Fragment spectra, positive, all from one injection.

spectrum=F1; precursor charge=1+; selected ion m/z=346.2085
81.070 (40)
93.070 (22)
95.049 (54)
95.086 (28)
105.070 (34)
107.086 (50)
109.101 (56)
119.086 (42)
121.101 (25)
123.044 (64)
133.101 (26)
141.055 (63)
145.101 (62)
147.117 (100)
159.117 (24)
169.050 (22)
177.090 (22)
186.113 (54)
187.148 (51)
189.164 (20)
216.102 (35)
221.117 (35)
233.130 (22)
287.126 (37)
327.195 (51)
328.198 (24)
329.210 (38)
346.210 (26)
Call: Low-mass fragments fit 147.117 C11H15+, 145.101 C11H13+, 141.055 C7H9O3+, 123.044 C7H7O2+, 119.086 C9H11+, 109.101 C8H13+, 107.086 C8H11+, 95.049 C6H7O+. tR 247 s.

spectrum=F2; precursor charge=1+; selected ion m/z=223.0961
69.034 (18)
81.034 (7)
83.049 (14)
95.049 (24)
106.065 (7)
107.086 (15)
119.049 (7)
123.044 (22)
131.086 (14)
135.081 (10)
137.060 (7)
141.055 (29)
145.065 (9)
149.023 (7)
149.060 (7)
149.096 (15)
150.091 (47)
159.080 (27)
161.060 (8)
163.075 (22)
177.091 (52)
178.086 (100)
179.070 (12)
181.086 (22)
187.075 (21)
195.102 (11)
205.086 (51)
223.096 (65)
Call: Main product ions: 205.086 C12H13O3+, 181.086 C10H13O3+, 177.091 C11H13O2+, 159.080 C11H11O+, 141.055 C7H9O3+, 95.049 C6H7O+. C12H15O4+; most likely C12H14O4 as [M+H]+. No structure assigned. tR 245 s.

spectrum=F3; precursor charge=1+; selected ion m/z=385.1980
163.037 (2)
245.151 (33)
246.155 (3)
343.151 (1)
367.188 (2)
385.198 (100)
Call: Assigned ions: 367.188 C21H28NaO4+, 343.151 C18H24NaO5+, 245.151 C14H22NaO2+, 163.037 C7H8NaO3+. C21H30NaO5+; most likely C21H30O5 as [M+Na]+. No structure assigned. tR 243 s.
Ranked candidates for C21H30O5 [M+Na]+: Talarolutin A, CC1CC(=O)C2=C(O1)OC1(C)CCC3C(C)(C)C(O)CC(=O)C3(C)C1C2, p=9%; CC1CC(=O)C2=C(O1)OC1(C)CCC3(O)C(C)(C)CCC(=O)C3(C)C1C2, p=6%; not listed, p=85%

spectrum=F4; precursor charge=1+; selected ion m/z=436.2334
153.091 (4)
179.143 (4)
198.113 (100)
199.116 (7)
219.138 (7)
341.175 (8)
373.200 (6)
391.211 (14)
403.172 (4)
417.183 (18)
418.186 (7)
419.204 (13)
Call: Tentative formulas, best first: C23H34NO7+, score 0.80. Top candidate: [M+NH4]+ of C23H30O7. Under C23H34NO7+: fragment formulas: 391.211 C22H31O6+, 341.175 C21H25O4+, 219.138 C14H19O2+, 198.113 C10H16NO3+. Neutral losses: CH3NO to 391.211. tR 242 s.

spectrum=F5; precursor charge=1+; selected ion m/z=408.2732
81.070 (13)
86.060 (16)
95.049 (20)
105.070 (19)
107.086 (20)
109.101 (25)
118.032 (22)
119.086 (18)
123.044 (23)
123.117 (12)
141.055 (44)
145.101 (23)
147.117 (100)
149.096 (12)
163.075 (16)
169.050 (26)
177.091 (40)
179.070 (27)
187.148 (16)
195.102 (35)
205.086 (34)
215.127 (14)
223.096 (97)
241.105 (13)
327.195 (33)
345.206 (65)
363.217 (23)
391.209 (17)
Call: Fragment formulas: 223.096 C12H15O4+, 147.117 C11H15+. C23H38NO5+; most likely C23H34O5 as [M+NH4]+. No structure assigned. tR 244 s.

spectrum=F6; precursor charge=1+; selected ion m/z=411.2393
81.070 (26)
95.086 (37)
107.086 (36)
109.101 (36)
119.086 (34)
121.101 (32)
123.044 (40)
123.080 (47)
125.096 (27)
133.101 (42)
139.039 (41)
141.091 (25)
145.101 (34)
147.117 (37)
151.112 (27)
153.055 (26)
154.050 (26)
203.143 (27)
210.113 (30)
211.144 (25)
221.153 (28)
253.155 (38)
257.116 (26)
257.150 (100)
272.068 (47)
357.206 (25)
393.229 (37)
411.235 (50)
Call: Neutral losses: H2O to 393.229. Low-mass fragments fit 147.117 C11H15+, 139.039 C7H7O3+, 133.101 C10H13+, 123.080 C8H11O+, 123.044 C7H7O2+, 109.101 C8H13+, 107.086 C8H11+, 95.086 C7H11+. tR 244 s.

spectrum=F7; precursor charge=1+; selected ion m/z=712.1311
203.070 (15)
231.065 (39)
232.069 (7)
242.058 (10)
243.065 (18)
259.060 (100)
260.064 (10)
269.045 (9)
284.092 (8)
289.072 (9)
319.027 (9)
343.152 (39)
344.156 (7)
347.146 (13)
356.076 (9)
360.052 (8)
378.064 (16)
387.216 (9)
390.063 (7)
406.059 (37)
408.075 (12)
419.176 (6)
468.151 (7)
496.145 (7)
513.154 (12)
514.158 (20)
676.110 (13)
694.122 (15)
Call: Neutral losses: H2O to 694.122, 2 H2O to 676.110. tR 248 s.

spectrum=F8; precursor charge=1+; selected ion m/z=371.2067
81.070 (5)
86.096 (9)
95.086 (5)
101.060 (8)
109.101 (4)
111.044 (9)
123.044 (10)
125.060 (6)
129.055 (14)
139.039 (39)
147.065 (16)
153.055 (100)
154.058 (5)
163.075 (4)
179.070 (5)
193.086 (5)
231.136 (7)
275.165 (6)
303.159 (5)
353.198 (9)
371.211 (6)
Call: Reads as metal adduct ion. tR 245 s.

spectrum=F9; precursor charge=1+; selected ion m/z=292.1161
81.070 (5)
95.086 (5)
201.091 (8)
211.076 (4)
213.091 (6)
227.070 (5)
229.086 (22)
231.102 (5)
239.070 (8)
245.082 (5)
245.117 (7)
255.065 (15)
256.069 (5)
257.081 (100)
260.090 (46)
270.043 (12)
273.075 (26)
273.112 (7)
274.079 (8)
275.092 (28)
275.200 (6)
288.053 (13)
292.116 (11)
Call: The ion is C13H19NNaO5+. A better scan would help confirm this. tR 246 s.

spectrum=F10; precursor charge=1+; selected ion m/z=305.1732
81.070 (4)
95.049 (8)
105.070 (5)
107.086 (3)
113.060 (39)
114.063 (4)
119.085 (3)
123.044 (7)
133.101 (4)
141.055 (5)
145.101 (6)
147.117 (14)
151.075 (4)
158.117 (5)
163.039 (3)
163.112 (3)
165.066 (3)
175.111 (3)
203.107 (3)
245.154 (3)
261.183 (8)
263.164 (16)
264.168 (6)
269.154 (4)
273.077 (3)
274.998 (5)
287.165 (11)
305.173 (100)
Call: Neutral losses: CO2 to 261.183. Low-mass fragments fit 158.117 C8H16NO2+, 147.117 C11H15+, 145.101 C11H13+, 141.055 C7H9O3+, 123.044 C7H7O2+, 113.060 C6H9O2+, 105.070 C8H9+, 95.049 C6H7O+. tR 247 s.

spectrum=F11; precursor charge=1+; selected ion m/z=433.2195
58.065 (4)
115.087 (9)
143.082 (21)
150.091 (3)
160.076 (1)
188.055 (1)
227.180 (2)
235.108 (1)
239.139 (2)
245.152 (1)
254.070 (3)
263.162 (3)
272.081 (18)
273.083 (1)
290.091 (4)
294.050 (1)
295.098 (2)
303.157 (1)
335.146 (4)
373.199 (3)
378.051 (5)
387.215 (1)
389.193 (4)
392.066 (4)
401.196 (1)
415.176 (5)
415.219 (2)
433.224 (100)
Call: Neutral losses: C2H4O2 to 373.199. Low-mass fragments fit 150.091 C9H12NO+, 143.082 C6H11N2O2+, 115.087 C5H11N2O+, 58.065 C3H8N+. tR 245 s.

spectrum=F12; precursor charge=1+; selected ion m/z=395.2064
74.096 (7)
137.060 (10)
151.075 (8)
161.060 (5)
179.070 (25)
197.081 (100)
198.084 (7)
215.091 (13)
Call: C21H31O7+; most likely C21H30O7 as [M+H]+. No structure assigned. A better scan would help confirm this. tR 247 s.
Ranked candidates for C21H30O7 [M+H]+: Emerone C, Cc1oc(=O)c2c(c1C)OC1(C)C(C2)C(C)C(C)(O)OC1C(O)C(=O)C(C)C, p=24%; not listed, p=76%

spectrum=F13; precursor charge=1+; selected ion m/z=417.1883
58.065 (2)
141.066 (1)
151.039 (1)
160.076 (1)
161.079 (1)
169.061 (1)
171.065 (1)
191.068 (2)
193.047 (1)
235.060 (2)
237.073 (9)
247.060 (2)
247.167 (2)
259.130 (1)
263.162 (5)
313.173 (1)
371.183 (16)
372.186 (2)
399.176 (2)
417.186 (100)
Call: Tentative formulas, best first: C19H25N6O5+, score 0.51. Top candidate: [M+H]+ of C19H24N6O5. Under C19H25N6O5+: peaks explained: 371.183 C18H23N6O3+, 263.162 C12H19N6O+, 237.073 C8H9N6O3+, 191.068 C7H7N6O+. Neutral losses: CH2O2 to 371.183. tR 247 s.

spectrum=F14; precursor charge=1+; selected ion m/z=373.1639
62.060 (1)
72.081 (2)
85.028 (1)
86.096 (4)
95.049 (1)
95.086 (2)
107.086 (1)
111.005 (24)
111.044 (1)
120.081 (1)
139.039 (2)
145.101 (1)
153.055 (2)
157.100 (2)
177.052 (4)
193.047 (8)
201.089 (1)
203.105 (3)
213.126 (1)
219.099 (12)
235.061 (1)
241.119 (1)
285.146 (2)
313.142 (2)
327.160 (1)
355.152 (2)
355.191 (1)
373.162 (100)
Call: Low-mass fragments fit 153.055 C8H9O3+, 139.039 C7H7O3+, 95.086 C7H11+, 95.049 C6H7O+, 86.096 C5H12N+, 85.028 C4H5O2+, 72.081 C4H10N+. tR 247 s.

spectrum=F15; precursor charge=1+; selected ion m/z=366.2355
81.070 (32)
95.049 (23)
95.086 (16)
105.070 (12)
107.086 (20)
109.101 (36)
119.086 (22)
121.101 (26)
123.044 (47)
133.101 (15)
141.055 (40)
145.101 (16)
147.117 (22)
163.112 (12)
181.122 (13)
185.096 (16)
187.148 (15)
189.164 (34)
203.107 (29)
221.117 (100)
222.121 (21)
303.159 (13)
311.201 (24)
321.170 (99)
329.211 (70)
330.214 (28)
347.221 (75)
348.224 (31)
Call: C21H33O5+; most likely C21H32O5 as [M+H]+. No structure assigned. The selected precursor is its M+1 isotope peak. tR 245 s.

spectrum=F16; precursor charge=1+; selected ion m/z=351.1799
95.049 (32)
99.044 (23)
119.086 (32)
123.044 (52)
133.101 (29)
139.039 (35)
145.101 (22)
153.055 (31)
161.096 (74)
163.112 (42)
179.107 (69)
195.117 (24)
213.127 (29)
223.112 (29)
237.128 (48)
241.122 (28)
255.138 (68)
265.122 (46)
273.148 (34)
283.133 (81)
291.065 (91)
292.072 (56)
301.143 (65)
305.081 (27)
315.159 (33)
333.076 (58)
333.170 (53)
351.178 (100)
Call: Assigned ions: 333.170 C19H25O5+, 301.143 C18H21O4+, 283.133 C18H19O3+, 255.138 C17H19O2+, 179.107 C11H15O2+, 161.096 C11H13O+. C19H27O6+; most likely C19H26O6 as [M+H]+. No structure assigned. tR 242 s.
Ranked candidates for C19H26O6 [M+H]+: COC(=O)C(C)=CCCC(C)=CCC1(CC(=O)O)CC(=O)CCC1=O, p=7%; C=C(CCC(=O)O)C1CCC2(C)OC3=C(CC12)C(=O)C(OC)CC3O (in silico), p=3%; not listed, p=90%

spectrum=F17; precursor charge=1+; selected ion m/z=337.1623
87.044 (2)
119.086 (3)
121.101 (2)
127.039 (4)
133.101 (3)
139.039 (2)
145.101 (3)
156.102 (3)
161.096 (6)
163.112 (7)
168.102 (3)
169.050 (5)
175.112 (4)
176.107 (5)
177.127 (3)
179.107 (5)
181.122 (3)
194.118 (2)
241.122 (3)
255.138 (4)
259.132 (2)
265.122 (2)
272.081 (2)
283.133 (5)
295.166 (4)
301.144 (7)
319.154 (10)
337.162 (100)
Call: Low-mass fragments fit 169.050 C8H9O4+, 163.112 C11H15O+, 156.102 C8H14NO2+, 145.101 C11H13+, 133.101 C10H13+, 127.039 C6H7O3+, 119.086 C9H11+, 87.044 C4H7O2+. tR 243 s.

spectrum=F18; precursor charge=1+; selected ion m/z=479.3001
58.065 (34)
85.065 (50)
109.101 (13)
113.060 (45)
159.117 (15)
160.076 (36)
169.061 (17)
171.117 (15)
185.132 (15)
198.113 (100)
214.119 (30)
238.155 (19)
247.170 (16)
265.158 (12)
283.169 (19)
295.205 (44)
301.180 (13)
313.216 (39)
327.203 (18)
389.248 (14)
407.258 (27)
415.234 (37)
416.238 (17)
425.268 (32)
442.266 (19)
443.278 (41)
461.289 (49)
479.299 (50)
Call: The ion is C27H43O7+. A better scan would help confirm this. tR 247 s.

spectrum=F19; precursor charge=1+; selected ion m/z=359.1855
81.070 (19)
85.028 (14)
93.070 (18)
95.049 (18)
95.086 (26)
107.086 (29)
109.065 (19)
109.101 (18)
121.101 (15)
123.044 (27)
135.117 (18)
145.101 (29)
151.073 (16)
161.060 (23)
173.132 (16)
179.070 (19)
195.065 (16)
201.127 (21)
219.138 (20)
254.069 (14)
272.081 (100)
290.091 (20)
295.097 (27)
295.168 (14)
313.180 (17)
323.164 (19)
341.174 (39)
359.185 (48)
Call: Peaks explained: 341.174 C21H25O4+, 145.101 C11H13+, 123.044 C7H7O2+, 107.086 C8H11+. The ion is C21H27O5+. tR 246 s.

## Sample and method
Source: Alternaria
Acquired on: Q Exactive
Preparation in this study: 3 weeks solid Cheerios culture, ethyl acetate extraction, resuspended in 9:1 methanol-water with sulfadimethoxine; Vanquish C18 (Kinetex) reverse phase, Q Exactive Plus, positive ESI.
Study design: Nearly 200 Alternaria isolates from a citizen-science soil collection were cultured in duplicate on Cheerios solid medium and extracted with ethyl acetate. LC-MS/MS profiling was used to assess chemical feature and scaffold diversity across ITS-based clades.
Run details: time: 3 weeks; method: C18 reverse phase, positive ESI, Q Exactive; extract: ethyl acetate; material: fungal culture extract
Study: Chemical and Genetic Fungal Diversity
